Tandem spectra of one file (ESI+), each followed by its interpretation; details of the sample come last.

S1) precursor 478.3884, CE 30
88.1119:1000 (C5H14N+)
Call: Ion formula probably C29H52NO4+. Likely class: Steroids and steroid derivatives. It comes off at 26.3 min.

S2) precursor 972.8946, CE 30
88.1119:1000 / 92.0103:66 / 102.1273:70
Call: Ion formula probably C62H118NO6+. It comes off at 26.1 min.

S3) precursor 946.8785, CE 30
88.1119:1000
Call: Ion formula probably C60H116NO6+. This scan alone may not settle the call. It comes off at 26.2 min.

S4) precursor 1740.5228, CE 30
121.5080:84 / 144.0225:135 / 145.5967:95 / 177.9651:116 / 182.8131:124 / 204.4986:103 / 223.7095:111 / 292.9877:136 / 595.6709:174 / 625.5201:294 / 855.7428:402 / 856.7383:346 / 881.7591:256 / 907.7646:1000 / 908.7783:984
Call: Ion formula probably C110H204NaO12+. Another ion of the same compound would help confirm this. Much of the strong signal is not assigned to this ion. It comes off at 26.1 min.

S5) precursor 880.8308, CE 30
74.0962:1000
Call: Ion formula probably C55H110NO6+. It comes off at 26.3 min.

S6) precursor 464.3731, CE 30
74.0962:1000 (C4H12N+)
Call: Ion formula probably C28H50NO4+. Likely class: Steroids and steroid derivatives. It comes off at 26.1 min.

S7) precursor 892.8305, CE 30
69.0699:256 (C5H9+) / 74.0964:332 (C4H12N+) / 81.0696:363 (C6H9+) / 83.0852:227 (C6H11+) / 88.1116:1000 (C5H14N+) / 92.0092:491 / 95.0850:366 (C7H11+) / 96.0887:222 / 116.0895:216 / 138.0677:226 (C8H10O2+•) / 277.1556:201 / 592.5317:281 / 593.5345:286 / 605.5384:272 (C38H71NO4+•)
Call: Ion formula probably C56H110NO6+. It comes off at 26.2 min.

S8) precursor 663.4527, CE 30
92.0071:147 / 92.0132:169 / 109.0309:82 / 188.0002:102 / 241.0219:125 / 288.0339:92 / 356.4132:107 / 383.1383:192 / 389.0372:108 / 427.2396:105 (C26H36O3P+) / 439.2032:620 (C26H32O4P+) / 495.2629:1000 (C30H40O4P+ (C12H24 lost)) / 551.3272:416 (C34H48O4P+ (C8H16 lost))
Call: [M+H]+ of C42H63O4P; probably Tris(2,4-di-tert-butylphenyl)phosphate, CC(C)(C)c1ccc(OP(=O)(Oc2ccc(C(C)(C)C)cc2C(C)(C)C)Oc2ccc(C(C)(C)C)cc2C(C)(C)C)c(C(C)(C)C)c1 or a near isomer. Likely class: Organic phosphoric acids and derivatives. It comes off at 26.3 min.
Ranked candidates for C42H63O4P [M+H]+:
  Tris(2,4-di-tert-butylphenyl)phosphate, CC(C)(C)c1ccc(OP(=O)(Oc2ccc(C(C)(C)C)cc2C(C)(C)C)Oc2ccc(C(C)(C)C)cc2C(C)(C)C)c(C(C)(C)C)c1: 0.41
  tris(3,5-ditert-butylphenyl) phosphate, CC(C)(C)c1cc(OP(=O)(Oc2cc(C(C)(C)C)cc(C(C)(C)C)c2)Oc2cc(C(C)(C)C)cc(C(C)(C)C)c2)cc(C(C)(C)C)c1: 0.03
  none of these: 0.56

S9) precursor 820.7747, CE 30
57.0336:247 (C3H5O+) / 57.0699:692 (C4H9+) / 61.0543:41 / 67.0541:270 (C5H7+) / 69.0698:743 (C5H9+) / 71.0854:792 (C5H11+) / 81.0696:326 (C6H9+) / 83.0853:778 (C6H11+) / 85.1011:570 (C6H13+) / 92.0097:187 / 93.0701:79 (C7H9+) / 95.0853:411 (C7H11+) / 97.1011:631 (C7H13+) / 99.1170:42 (C7H15+) / 107.0853:73 (C8H11+) / 109.1011:291 (C8H13+) / 111.1164:260 (C8H15+) / 121.1013:223 (C9H13+) / 123.1172:165 (C9H15+) / 125.1324:101 (C9H17+) / 135.1163:191 (C10H15+) / 137.1325:89 (C10H17+) / 149.1321:83 (C11H17+) / 219.2131:43 / 237.2216:140 (C16H29O+) / 239.2360:104 (C16H31O+) / 311.2555:52 / 410.4757:44 / 508.3382:46 / 521.4944:177 / 535.4919:79 / 547.4674:526 / 549.4834:1000 / 561.5027:52 / 575.4994:76 / 740.0752:42
Call: Ion formula probably C52H102NO5+. It comes off at 26.2 min.

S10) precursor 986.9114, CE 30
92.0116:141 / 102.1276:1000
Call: Ion formula probably C63H120NO6+. Likely class: Glycerolipids. It comes off at 26.1 min.

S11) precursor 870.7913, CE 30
67.0542:105 (C5H7+) / 71.0854:1000 (C5H11+) / 77.9359:64 / 81.0699:110 (C6H9+) / 85.1011:753 (C6H13+) / 92.0087:360 / 93.0697:89 (C7H9+) / 105.0689:76 (C8H9+) / 109.1007:131 (C8H13+) / 119.0850:83 (C9H11+) / 150.0101:78 / 201.1629:84 (C15H21+) / 313.2486:114 / 432.6761:92 / 523.5050:366 / 597.5215:88 (C40H69O3+) / 765.5659:84
Call: Ion formula probably C56H104NO5+. Another ion of the same compound would help confirm this. It comes off at 26.2 min.

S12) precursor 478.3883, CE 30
88.1119:1000 (C5H14N+)
Call: Ion formula probably C29H52NO4+. Likely class: Steroids and steroid derivatives. It comes off at 26.1 min.

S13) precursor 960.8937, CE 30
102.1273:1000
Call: Ion formula probably C61H118NO6+. It comes off at 26.2 min.

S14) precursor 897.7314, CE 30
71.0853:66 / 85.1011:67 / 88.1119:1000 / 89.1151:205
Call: Ion formula probably C55H102KO6+. Another ion of the same compound would help confirm this. Much of the strong signal is not assigned to this ion. The spectrum may be mixed. It comes off at 26.1 min.

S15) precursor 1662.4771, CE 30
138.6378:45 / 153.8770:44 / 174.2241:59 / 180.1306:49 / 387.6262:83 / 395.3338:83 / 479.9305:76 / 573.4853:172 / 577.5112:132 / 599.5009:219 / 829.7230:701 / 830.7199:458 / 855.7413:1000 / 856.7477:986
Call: Ion formula probably C106H197O12+. Another ion of the same compound would help confirm this. Much of the strong signal is not assigned to this ion. It comes off at 26.3 min.

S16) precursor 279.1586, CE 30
57.0700:52 (C4H9+) / 71.0854:59 (C5H11+) / 149.0231:1000 (C8H5O3+ (C8H18O lost)) / 167.0331:40 (C8H7O4+ (C8H16 lost))
Call: [M+H]+ of C16H22O4; best candidate, uncertain: MEHP, CCCCC(CC)COC(=O)c1ccccc1C(=O)O. Likely class: Benzene and substituted derivatives. It comes off at 26.1 min.
Ranked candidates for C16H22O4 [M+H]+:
  MEHP, CCCCC(CC)COC(=O)c1ccccc1C(=O)O: 0.67
  Octyl hydrogen phthalate, CCCCCCCCOC(=O)c1ccccc1C(=O)O: 0.04
  none of these: 0.29

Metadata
Source: Mus musculus
Acquired on: Thermo Q Exactive Orbitrap
Sample: dose: 100 uM; strain: 3T3-L1; treatment: branched-chain fatty acid mix (iso-FA 16:0, iso-FA 17:0, anteiso-FA 17:0); time: 96 h; genotype: wild type; material: differentiated adipocytes (cultured cells)
Title: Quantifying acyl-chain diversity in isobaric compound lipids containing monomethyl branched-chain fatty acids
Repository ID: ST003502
